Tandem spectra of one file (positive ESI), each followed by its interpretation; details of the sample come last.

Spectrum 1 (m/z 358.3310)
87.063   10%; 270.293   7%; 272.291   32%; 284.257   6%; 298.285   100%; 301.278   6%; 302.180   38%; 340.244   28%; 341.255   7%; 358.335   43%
Ion formula probably C21H44NO3+. Retention time: 1398 s.

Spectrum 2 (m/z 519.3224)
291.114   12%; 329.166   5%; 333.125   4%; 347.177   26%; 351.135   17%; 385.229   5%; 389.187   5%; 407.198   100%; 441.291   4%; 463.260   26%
Losses from the precursor: C4H8 to 463.260. Tentative formulas, best first: C30H48O5P+ (93% of fragment height). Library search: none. Retention time: 1406 s.

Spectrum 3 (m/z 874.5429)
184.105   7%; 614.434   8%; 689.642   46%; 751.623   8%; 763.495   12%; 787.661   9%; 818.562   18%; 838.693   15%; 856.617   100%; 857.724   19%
Ion formula probably C45H81NO13P+. This ion alone may not settle the call. Much of the strong signal is not assigned to this ion. Retention time: 1412 s.

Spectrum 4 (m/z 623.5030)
267.188   5%; 281.129   5%; 337.216   37% = C23H29O2+; 339.269   100% = C24H35O+; 340.031   8%; 341.079   6%; 414.255   6%; 567.335   10%; 605.488   6%; 606.428   3%
Ion C41H67O4+, likely [M+H-H2O]+ of C41H68O5; structure open. Likely class: Glycerolipids. This scan alone may not settle the call. Retention time: 1419 s.

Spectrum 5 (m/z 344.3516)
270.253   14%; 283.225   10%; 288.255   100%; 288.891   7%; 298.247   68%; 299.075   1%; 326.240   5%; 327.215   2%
Ion formula C21H46NO2+; adduct and structure open. This scan alone may not settle the call. Much of the strong signal is not assigned to this ion. Retention time: 1425 s.

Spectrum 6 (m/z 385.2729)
91.054   59% = C7H7+; 93.070   69% = C7H9+; 95.086   46% = C7H11+; 105.070   50% = C8H9+; 107.086   43% = C8H11+; 117.070   36% = C9H9+; 119.085   62% = C9H11+; 131.085   56% = C10H11+; 133.101   40% = C10H13+; 315.229   100%
Ion formula C25H37O3+; adduct and structure open. Retention time: 1428 s.

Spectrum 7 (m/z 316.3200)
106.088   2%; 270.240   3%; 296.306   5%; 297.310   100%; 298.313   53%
Ion formula probably C19H42NO2+. Much of the strong signal is not assigned to this ion. Retention time: 1432 s.

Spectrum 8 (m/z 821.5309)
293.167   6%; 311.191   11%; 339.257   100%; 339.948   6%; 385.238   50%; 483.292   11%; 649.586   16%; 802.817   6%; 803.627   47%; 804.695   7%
Ion formula probably C46H78O10P+. Much of the strong signal is not assigned to this ion. Retention time: 1434 s.

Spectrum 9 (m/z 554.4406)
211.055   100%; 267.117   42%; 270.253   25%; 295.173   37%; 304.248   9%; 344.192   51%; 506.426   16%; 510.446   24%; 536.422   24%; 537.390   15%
Ion formula probably C32H60NO6+. Retention time: 1435 s.

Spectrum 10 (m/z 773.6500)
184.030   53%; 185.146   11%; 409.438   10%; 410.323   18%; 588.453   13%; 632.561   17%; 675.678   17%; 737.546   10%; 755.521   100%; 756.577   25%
Ion formula C44H90N2O6P+; adduct and structure open. This scan alone may not settle the call. Retention time: 1437 s.

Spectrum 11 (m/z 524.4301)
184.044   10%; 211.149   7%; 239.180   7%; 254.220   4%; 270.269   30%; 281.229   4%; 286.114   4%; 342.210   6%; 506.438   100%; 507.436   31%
Ion formula probably C31H58NO5+. This scan alone may not settle the call. Much of the strong signal is not assigned to this ion. Retention time: 1440 s.

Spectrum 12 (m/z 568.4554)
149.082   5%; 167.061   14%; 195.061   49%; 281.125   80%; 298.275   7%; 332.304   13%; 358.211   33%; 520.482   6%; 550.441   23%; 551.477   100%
Ion formula probably C33H62NO6+. This scan alone may not settle the call. Retention time: 1443 s.

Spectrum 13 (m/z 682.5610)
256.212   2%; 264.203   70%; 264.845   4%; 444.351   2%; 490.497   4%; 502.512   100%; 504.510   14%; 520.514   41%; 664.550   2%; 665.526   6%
Likely inorganic or metal-containing ion. This scan alone may not settle the call. Retention time: 1444 s.

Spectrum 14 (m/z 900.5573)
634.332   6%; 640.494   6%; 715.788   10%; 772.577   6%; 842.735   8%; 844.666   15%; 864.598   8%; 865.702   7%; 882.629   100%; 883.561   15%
Ion formula probably C47H83NO13P+. This ion alone may not settle the call. Retention time: 1450 s.

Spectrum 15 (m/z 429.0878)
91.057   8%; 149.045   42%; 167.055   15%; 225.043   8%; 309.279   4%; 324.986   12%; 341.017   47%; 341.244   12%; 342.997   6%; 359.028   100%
Likely siloxane background ion. Retention time: 1450 s.

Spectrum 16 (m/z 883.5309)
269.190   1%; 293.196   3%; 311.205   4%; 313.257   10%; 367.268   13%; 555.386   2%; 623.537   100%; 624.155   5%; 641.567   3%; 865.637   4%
Ion formula C47H80O13P+; adduct and structure open. This scan alone may not settle the call. Retention time: 1451 s.

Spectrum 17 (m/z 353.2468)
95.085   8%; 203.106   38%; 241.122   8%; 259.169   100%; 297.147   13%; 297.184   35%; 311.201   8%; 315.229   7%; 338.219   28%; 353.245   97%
Losses from the precursor: C4H8 to 297.184. Tentative formulas, best first: C24H33O2+ (73% of fragment height). Under C24H33O2+: fragment formulas: 311.201 C21H27O2+, 297.184 C20H25O2+, 259.169 C17H23O2+, 241.122 C16H17O2+, 203.106 C13H15O2+, 95.085 C7H11+. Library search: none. Retention time: 1452 s.

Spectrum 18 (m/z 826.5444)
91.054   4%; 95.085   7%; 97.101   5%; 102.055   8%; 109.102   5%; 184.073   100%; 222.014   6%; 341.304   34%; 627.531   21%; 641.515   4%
By mass alone: 102.055 C4H8NO2+, 97.101 C7H13+, 95.085 C7H11+. No confident formula. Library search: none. Retention time: 1453 s.

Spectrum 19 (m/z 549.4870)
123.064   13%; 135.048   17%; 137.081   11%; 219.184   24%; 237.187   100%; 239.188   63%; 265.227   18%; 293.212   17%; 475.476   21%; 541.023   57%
Ion formula C35H65O4+; adduct and structure open. This scan alone may not settle the call. Much of the strong signal is not assigned to this ion. Retention time: 1456 s.

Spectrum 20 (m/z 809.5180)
184.013   19%; 435.396   27% = C25H56O3P+; 537.560   8% = C36H73O2+; 549.493   28%; 623.557   11%; 624.526   100%; 749.528   39%; 774.633   8%; 791.462   41%; 792.515   34% = C41H77O12P+•
A weak lead: PI 32:1, C41H77O13P, [M+H]+. This scan alone may not settle the call. Retention time: 1459 s.

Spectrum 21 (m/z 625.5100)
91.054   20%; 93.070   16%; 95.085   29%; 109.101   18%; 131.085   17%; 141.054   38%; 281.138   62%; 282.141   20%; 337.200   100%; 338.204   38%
By mass alone: 141.054 C7H9O3+, 131.085 C10H11+, 109.101 C8H13+, 95.085 C7H11+, 93.070 C7H9+, 91.054 C7H7+. No confident formula. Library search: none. Retention time: 1459 s.

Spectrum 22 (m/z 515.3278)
253.099   3%; 270.279   14%; 271.190   4%; 291.078   13% = C15H16O4P+; 329.129   4%; 347.140   49% = C19H24O4P+; 385.192   33% = C23H30O3P+; 403.203   84% = C23H32O4P+; 441.255   81% = C27H38O3P+; 459.266   100% = C27H40O4P+
Ion formula probably C31H48O4P+. Retention time: 1463 s.

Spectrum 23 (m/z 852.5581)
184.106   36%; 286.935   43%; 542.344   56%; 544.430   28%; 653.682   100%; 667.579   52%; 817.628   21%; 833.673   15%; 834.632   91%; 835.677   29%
Ion formula probably C43H83NO13P+. This scan alone may not settle the call. Much of the strong signal is not assigned to this ion. Retention time: 1465 s.

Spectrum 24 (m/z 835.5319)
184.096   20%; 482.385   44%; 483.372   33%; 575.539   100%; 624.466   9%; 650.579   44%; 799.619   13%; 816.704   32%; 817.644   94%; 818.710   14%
Ion formula probably C43H80O13P+. This scan alone may not settle the call. Retention time: 1477 s.

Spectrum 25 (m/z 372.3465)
129.091   70% = C7H13O2+; 270.279   70% = C17H36NO+; 283.263   1%; 316.321   2%; 372.347   100% = precursor
Ion formula C22H46NO3+; adduct and structure open. This scan alone may not settle the call. Retention time: 1479 s.

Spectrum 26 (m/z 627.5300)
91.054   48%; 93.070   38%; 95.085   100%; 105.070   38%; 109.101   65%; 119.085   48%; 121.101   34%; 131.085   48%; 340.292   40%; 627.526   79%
By mass alone: 131.085 C10H11+, 121.101 C9H13+, 119.085 C9H11+, 109.101 C8H13+, 105.070 C8H9+, 95.085 C7H11+, 93.070 C7H9+, 91.054 C7H7+. No confident formula. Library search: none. Retention time: 1485 s.

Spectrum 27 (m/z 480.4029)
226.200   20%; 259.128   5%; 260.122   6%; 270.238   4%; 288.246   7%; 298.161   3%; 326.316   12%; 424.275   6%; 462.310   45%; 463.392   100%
Ion formula probably C29H54NO4+. This scan alone may not settle the call. Much of the strong signal is not assigned to this ion. Retention time: 1487 s.

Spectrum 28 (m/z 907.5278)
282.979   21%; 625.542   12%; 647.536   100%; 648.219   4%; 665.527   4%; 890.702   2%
Ion formula probably C49H80O13P+. This scan alone may not settle the call. Retention time: 1491 s.

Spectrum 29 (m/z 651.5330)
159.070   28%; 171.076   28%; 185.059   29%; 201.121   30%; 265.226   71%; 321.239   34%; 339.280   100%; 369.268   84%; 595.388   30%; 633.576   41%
Ion formula C43H71O4+; adduct and structure open. This scan alone may not settle the call. Much of the strong signal is not assigned to this ion. Retention time: 1495 s.

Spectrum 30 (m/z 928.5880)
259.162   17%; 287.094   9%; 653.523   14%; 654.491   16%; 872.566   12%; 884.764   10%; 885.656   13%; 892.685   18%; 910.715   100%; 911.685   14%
Ion formula probably C49H87NO13P+. This scan alone may not settle the call. Retention time: 1497 s.

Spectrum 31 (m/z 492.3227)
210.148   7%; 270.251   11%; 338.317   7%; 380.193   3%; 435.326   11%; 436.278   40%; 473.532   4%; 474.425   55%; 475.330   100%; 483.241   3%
Ion formula probably C28H47NO4P+. This ion alone may not settle the call. Much of the strong signal is not assigned to this ion. Retention time: 1498 s.

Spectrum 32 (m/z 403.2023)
197.036   9% = C9H10O3P+; 291.078   50% = C15H16O4P+; 329.130   1%; 347.140   100% = C19H24O4P+; 403.203   63% = precursor
Ion formula probably C23H32O4P+. Retention time: 1504 s.
Chance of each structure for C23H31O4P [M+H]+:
- Cc1cc2c(c(C(C)(C)C)c1)OP(=O)(O)Oc1c(cc(C)cc1C(C)(C)C)C2: 0.31
- not listed: 0.69

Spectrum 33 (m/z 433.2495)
265.062   11% = C13H14O4P+; 311.295   1%; 321.125   60% = C17H22O4P+; 377.187   100% = C21H30O4P+; 433.249   25% = precursor
Ion C25H38O4P+, likely [M+H]+ of C25H37O4P; structure open. Retention time: 1511 s.

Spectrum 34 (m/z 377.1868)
265.063   53% = C13H14O4P+; 321.125   100% = C17H22O4P+; 377.188   58% = precursor
Ion formula probably C21H30O4P+. Likely class: Organic phosphoric acids and derivatives. Retention time: 1512 s.
Chance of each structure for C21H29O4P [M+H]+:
- bis(4-tert-butylphenyl) methyl phosphate, COP(=O)(Oc1ccc(C(C)(C)C)cc1)Oc1ccc(C(C)(C)C)cc1: 0.21
- bis(2-tert-butylphenyl) methyl phosphate, COP(=O)(Oc1ccccc1C(C)(C)C)Oc1ccccc1C(C)(C)C: 0.04
- not listed: 0.75

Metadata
Sample origin: Homo sapiens
Acquired on: LTQ Orbitrap Velos
Preparation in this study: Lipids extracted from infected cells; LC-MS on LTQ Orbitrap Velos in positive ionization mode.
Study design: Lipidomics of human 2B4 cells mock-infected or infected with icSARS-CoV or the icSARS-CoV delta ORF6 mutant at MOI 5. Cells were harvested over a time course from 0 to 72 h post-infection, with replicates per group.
Strain: 2B4
Material: cells
Time: 48 h post-infection
Treatment: mock infection
Dose: MOI 5
Method: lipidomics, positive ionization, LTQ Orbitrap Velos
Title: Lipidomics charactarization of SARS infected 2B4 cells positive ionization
